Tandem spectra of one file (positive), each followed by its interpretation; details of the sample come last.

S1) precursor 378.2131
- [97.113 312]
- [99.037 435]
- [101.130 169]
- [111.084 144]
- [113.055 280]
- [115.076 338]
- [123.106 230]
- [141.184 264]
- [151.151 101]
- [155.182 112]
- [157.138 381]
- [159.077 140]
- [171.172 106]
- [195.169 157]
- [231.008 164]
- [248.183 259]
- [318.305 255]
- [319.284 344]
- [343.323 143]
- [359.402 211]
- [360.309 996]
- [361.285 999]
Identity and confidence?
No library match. No confident formula. Small ions: 159.077 C6H11N2O3+, 115.076 C6H11O2+. Retention time: 8.6 min.

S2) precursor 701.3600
- [189.032 48] C7H10O4P+
- [241.063 134] C11H14O4P+
- [245.095 215] C11H18O4P+
- [297.127 13]
- [301.157 31]
- [315.137 17]
- [345.148 18]
- [371.200 37]
- [401.210 999] C20H34O6P+
- [645.298 12]
- [701.360 81] C35H59O10P2+ precursor
Identity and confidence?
Ion formula probably C35H59O10P2+. Retention time: 8.7 min.

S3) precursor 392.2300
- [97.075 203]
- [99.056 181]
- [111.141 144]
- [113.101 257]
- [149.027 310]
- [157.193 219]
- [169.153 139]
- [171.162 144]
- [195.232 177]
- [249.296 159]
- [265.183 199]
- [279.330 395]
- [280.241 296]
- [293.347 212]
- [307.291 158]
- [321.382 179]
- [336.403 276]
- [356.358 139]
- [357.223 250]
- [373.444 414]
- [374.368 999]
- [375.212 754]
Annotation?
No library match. No confident formula. Small ions: 99.056 C4H7N2O+. Retention time: 8.5 min.

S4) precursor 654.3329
- [181.026 45] C5H10O5P+
- [184.074 500] C5H15NO4P+
- [229.979 28]
- [310.005 29]
- [313.119 57] C15H22O5P+
- [325.399 26]
- [369.184 321] C19H30O5P+
- [393.085 92]
- [408.323 27]
- [469.102 43]
- [525.185 213]
- [542.209 106] C25H38NO8P2+ (loss of C8H16)
- [581.245 999] C29H43O8P2+ (loss of C4H11N)
- [598.270 452] C29H46NO8P2+ (loss of C4H8)
- [637.094 37]
- [637.308 522] C33H51O8P2+ (loss of NH3)
- [654.336 390] C33H54NO8P2+ precursor
What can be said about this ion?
Ion formula probably C33H54NO8P2+. A better scan would help confirm this. Retention time: 7.9 min.

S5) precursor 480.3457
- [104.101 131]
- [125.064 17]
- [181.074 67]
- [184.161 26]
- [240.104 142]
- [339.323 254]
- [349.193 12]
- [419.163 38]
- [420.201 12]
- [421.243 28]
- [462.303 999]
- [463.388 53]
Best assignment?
Ion formula probably C24H51NO6P+. A better scan would help confirm this. Retention time: 8.2 min.

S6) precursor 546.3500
- [104.107 20]
- [146.982 999] C2H5NaO4P+
- [285.280 15]
- [341.306 668] C21H41O3+
- [363.288 32]
- [487.281 913] C23H45NaO7P+ (loss of C3H9N)
- [546.355 195] C26H54NNaO7P+ precursor
Which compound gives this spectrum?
Likely the lipid LPC 18:0 (C26H54NO7P, [M+Na]+). Retention time: 8.7 min.

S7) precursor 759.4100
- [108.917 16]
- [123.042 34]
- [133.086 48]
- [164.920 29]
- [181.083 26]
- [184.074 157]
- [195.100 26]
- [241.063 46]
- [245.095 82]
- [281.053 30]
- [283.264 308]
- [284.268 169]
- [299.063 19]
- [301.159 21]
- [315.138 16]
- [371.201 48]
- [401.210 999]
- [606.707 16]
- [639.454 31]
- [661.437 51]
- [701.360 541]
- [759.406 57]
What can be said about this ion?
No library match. No confident formula. Retention time: 8.7 min.

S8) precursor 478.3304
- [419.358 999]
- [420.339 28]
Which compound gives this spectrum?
Ion formula C24H49NO6P+; adduct and structure open. A better scan would help confirm this. Retention time: 7.5 min.

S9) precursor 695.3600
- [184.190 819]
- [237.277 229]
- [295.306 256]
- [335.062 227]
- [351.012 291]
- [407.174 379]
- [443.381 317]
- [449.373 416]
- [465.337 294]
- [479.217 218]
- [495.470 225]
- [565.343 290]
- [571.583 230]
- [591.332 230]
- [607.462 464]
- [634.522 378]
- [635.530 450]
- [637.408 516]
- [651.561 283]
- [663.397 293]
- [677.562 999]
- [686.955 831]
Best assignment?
Ion formula probably C35H57N2O8P2+. Another ion of the same compound would help confirm this. Retention time: 8.1 min.

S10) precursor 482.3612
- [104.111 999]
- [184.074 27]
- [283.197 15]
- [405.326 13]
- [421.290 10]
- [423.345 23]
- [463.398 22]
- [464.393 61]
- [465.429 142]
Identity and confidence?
Ion formula C24H53NO6P+; adduct and structure open. A better scan would help confirm this. Much of the strong signal is not assigned to this ion. Retention time: 8.2 min.

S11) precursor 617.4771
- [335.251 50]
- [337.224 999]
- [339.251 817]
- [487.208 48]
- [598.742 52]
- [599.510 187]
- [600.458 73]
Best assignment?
Ion formula probably C36H66NaO6+. A better scan would help confirm this. Retention time: 8.6 min.

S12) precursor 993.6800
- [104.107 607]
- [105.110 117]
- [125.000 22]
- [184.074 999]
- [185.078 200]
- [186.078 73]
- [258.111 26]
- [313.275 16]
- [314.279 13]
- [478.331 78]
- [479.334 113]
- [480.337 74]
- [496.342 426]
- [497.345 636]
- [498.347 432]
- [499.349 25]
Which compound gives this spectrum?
Ion formula probably C48H101N2O14P2+. The selected precursor is its M+2 isotope peak. Retention time: 7.5 min.

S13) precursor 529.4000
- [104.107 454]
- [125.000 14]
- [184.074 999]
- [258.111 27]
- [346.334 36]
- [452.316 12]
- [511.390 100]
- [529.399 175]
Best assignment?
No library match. Formula candidates: C32H53N2O4+ (89% of fragment height); C25H58N2O7P+ (100% of fragment height). The first would be C32H52N2O4 as [M+H]+. Assuming C32H53N2O4+: main product ions: 511.390 C32H51N2O3+, 104.107 C5H14NO+. Retention time: 8.1 min.

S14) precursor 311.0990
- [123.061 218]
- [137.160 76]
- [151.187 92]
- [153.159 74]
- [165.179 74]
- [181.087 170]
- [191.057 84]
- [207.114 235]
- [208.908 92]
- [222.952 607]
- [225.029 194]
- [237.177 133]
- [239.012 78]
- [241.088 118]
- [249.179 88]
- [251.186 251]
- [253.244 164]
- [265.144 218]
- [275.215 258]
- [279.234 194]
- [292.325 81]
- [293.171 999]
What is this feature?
Likely siloxane background ion. A better scan would help confirm this. Retention time: 8.4 min.

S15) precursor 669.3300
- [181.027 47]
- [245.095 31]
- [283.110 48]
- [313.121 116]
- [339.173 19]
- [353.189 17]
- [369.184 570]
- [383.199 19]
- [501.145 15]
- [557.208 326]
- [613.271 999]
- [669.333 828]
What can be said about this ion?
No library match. Formula candidates: C41H46N2NaO5+ (100% of fragment height). Retention time: 8.8 min.

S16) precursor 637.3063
- [147.117 14]
- [239.048 13]
- [295.110 11]
- [337.024 63] C11H15O8P2+
- [393.087 160] C15H23O8P2+
- [469.119 41] C21H27O8P2+ (loss of C12H24)
- [525.182 384] C25H35O8P2+ (loss of C8H16)
- [581.244 999] C29H43O8P2+ (loss of C4H8)
- [637.308 127] C33H51O8P2+ precursor
Which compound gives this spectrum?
Ion formula probably C33H51O8P2+. Another ion of the same compound would help confirm this. Retention time: 8.0 min.

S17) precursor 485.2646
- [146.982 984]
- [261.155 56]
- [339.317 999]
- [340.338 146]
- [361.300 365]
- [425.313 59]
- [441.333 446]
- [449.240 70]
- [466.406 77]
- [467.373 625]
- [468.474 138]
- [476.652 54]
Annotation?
Ion formula C23H43NaO7P+; adduct and structure open. A better scan would help confirm this. Retention time: 7.8 min.

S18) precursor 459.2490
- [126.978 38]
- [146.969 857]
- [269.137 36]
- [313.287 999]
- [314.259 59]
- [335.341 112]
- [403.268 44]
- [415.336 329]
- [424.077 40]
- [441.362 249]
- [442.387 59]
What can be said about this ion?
Ion formula probably C21H41NaO7P+. A better scan would help confirm this. Retention time: 7.7 min.

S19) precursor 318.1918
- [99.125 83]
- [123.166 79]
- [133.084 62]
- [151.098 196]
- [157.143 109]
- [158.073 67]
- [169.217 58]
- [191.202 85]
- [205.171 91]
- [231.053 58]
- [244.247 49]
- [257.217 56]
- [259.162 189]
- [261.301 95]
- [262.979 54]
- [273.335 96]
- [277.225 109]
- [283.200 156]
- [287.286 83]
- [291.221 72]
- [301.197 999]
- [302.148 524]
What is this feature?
Ion formula C15H28NO6+; adduct and structure open. A better scan would help confirm this. Much of the strong signal is not assigned to this ion. Retention time: 8.4 min.

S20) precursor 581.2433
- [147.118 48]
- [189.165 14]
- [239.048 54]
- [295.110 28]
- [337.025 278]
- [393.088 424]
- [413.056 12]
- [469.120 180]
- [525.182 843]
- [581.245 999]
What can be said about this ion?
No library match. Formula candidates: C29H43O8P2+ (100% of fragment height). Losses from the precursor: C4H8 to 525.182. Small ions: 147.118 C11H15+. Retention time: 8.0 min.

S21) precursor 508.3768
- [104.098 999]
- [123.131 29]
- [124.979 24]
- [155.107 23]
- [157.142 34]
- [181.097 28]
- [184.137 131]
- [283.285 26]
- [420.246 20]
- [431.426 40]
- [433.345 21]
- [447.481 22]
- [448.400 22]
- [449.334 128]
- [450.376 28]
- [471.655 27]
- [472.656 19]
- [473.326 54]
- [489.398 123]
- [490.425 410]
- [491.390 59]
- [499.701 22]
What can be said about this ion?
Ion formula probably C26H55NO6P+. Much of the strong signal is not assigned to this ion. Retention time: 8.5 min.

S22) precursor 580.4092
- [97.065 105] C6H9O+
- [99.044 60] C5H7O2+
- [104.107 214] C5H14NO+
- [112.149 43]
- [122.081 46] C4H12NO3+
- [123.081 62] C8H11O+
- [147.117 136] C11H15+
- [148.121 105]
- [165.130 58]
- [166.132 71]
- [184.074 999] C5H15NO4P+
- [202.197 41]
- [355.217 354]
- [356.218 125]
- [442.043 51]
- [459.747 40]
- [522.361 49]
Identity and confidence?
Ion formula probably C28H59N3O7P+. A better scan would help confirm this. Retention time: 7.8 min.

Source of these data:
Organism: Homo sapiens
Instrument: LTQ Velos ETD
Preparation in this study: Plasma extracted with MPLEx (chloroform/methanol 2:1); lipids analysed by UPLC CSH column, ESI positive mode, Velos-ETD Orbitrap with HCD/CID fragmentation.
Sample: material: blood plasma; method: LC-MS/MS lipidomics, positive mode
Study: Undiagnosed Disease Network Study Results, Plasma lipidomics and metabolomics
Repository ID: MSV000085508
